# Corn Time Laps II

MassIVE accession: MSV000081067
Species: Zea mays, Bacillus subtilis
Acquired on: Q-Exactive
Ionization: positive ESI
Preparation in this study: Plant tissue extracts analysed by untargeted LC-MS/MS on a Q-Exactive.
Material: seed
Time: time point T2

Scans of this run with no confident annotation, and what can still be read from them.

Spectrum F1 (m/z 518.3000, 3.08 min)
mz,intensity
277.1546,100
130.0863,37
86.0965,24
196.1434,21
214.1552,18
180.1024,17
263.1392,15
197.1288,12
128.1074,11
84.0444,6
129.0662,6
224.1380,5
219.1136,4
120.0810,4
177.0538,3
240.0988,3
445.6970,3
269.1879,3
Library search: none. Formula: undetermined. Small ions: 86.0965 C5H12N+, 84.0444 C4H6NO+. Possible markers: 86.0965 (leucine or isoleucine immonium).

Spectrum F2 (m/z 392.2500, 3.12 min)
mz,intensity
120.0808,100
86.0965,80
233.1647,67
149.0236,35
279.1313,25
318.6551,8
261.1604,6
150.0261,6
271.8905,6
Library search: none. Formula: undetermined. Small ions: 120.0808 C8H10N+, 86.0965 C5H12N+. Possible markers: 120.0808 (phenylalanine immonium), 86.0965 (leucine or isoleucine immonium).

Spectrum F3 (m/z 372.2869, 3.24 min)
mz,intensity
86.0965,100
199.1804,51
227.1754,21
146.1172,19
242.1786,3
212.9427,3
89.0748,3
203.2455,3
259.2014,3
C19H38N3O4+; most likely C19H37N3O4 as [M+H]+. No structure assigned. A better scan would help confirm this.
Peaks: 227.1754 C12H23N2O2+; 199.1804 C11H23N2O+; 146.1172 C7H16NO2+; 86.0965 C5H12N+

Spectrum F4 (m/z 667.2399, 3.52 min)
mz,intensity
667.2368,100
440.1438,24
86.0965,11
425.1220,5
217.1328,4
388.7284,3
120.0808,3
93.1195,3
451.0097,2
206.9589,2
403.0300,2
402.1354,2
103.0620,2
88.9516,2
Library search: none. Formula: undetermined. Small ions: 120.0808 C8H10N+, 86.0965 C5H12N+. Possible markers: 86.0965 (leucine or isoleucine immonium).

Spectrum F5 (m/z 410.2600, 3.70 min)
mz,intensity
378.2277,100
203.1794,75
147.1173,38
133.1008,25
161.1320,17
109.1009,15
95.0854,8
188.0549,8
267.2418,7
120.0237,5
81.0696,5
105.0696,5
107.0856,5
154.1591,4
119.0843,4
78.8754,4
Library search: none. Formula: undetermined. Small ions: 161.1320 C12H17+, 147.1173 C11H15+, 133.1008 C10H13+, 109.1009 C8H13+, 105.0696 C8H9+, 95.0854 C7H11+, 81.0696 C6H9+.

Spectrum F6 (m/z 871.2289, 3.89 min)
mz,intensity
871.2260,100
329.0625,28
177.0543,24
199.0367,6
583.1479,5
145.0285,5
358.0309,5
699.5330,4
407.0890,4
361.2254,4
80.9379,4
C39H44NaO21+; most likely C39H44O21 as [M+Na]+. No structure assigned. Another ion of the same compound would help confirm this.
Peaks: 871.2260 C39H44NaO21+ (precursor); 329.0625 C15H14NaO7+; 199.0367 C10H8NaO3+; 177.0543 C10H9O3+; 145.0285 C9H5O2+

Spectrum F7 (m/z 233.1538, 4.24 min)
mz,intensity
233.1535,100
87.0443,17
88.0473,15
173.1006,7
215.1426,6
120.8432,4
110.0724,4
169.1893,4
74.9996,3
Ion formula probably C15H21O2+.

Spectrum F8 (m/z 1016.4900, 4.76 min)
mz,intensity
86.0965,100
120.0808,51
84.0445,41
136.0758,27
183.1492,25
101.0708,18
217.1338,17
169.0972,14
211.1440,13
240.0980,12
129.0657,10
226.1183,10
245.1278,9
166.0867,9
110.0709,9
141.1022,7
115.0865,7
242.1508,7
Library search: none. Formula: undetermined. Small ions: 120.0808 C8H10N+, 115.0865 C5H11N2O+, 101.0708 C4H9N2O+, 86.0965 C5H12N+, 84.0445 C4H6NO+. Possible markers: 120.0808 (phenylalanine immonium), 86.0965 (leucine or isoleucine immonium), 84.0445 (glutamate or glutamine fragment).

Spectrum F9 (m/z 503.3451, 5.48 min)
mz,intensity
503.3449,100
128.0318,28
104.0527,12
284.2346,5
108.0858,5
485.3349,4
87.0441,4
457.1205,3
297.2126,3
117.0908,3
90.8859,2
Ion formula probably C27H48N2NaO5+.
Peaks: 503.3449 C27H48N2NaO5+ (precursor); 485.3349 C27H46N2NaO4+; 284.2346 C18H31NNa+; 128.0318 C3H7NNaO3+; 117.0908 C6H13O2+; 87.0441 C4H7O2+

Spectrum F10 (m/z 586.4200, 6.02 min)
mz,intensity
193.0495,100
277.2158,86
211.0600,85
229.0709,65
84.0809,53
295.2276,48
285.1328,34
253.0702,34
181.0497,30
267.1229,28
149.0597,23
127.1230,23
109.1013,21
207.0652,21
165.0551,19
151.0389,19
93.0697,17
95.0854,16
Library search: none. Ranked ion formulas (unconfirmed): C34H56N3O5+ (100% of fragment height). Small ions: 127.1230 C7H15N2+, 109.1013 C8H13+, 95.0854 C7H11+, 93.0697 C7H9+, 84.0809 C5H10N+. Possible markers: 84.0809 (lysine or pipecolate immonium).

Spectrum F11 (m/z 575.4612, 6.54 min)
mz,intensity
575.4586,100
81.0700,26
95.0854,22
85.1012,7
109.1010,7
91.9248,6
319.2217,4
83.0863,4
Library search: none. Ranked ion formulas (unconfirmed): C31H63N2O7+ (89% of fragment height). Small ions: 109.1010 C8H13+, 95.0854 C7H11+, 85.1012 C6H13+, 83.0863 C6H11+, 81.0700 C6H9+.
